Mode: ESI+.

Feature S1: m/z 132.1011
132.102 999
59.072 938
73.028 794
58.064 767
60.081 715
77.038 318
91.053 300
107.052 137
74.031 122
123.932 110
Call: Ion C6H14NO2+, likely [M+H]+ of C6H13NO2; structure open. (p = 0.87). Observed at 113 s.
Fragment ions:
- 58.064 C3H8N+ (C3H6O2 lost)
- 60.081 C3H10N+ (C3H4O2 lost)
- 73.028 C3H5O2+ (C3H9N lost)
- 132.102 precursor
Candidates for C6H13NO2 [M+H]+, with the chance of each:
- Beta-alanine betaine, C[N+](C)(C)CCC(=O)[O-] (0.54)
- none of these (0.46)

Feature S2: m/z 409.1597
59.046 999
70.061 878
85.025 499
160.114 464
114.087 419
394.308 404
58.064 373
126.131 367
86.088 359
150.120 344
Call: Best ion formula, uncertain: C22H26NaO6+. This scan alone may not settle the call. Much of the strong signal is not assigned to this ion. Observed at 115 s.

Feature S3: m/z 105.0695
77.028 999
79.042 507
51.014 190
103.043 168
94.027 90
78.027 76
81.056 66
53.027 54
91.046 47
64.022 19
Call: Best ion formula, uncertain: C8H9+. This scan alone may not settle the call. Much of the strong signal is not assigned to this ion. Observed at 121 s.

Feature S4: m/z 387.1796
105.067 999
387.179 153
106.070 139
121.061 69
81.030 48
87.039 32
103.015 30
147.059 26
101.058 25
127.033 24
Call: Best ion formula, uncertain: C22H27O6+. This scan alone may not settle the call. Much of the strong signal is not assigned to this ion. Observed at 123 s.

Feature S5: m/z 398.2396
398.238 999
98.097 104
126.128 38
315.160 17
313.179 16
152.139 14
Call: [M+Na]+ of C21H33N3O3; best candidate, uncertain: CC(C)(C)C(=O)Nc1cc(NC(=O)C(C)(C)C)cc(NC(=O)C(C)(C)C)c1. Another ion of the same compound would help confirm this. (p = 0.70). Observed at 126 s.
Fragment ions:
- 98.097 C6H12N+
- 126.128 C8H16N+
- 152.139 C8H19NNa+
- 398.238 precursor

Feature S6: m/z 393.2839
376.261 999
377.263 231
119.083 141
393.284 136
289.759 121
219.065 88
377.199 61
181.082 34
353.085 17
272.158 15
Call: Best ion formula, uncertain: C21H37N4O3+. Another ion of the same compound would help confirm this. (p = 0.73). Observed at 127 s.
Fragment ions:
- 376.261 C21H34N3O3+ (NH3 lost)
- 393.284 precursor

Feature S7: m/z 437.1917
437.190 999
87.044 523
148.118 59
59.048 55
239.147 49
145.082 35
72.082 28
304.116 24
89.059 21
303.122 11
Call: Ion C24H30NaO6+, likely [M+Na]+ of C24H30O6; structure open. Another ion of the same compound would help confirm this. (p = 0.70). Observed at 129 s.
Fragment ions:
- 59.048 C3H7O+
- 87.044 C4H7O2+
- 239.147 C10H23O6+
- 437.190 precursor

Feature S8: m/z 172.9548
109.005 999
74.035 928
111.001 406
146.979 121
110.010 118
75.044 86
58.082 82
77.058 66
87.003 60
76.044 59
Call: Reads as inorganic or metal-containing ion. This scan alone may not settle the call. (p = 0.78). Observed at 132 s.

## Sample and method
Organism: Antarctic bacteria
MS platform: Agilent QTOF
Treatment: sodium nitroprusside (SNP)
Study: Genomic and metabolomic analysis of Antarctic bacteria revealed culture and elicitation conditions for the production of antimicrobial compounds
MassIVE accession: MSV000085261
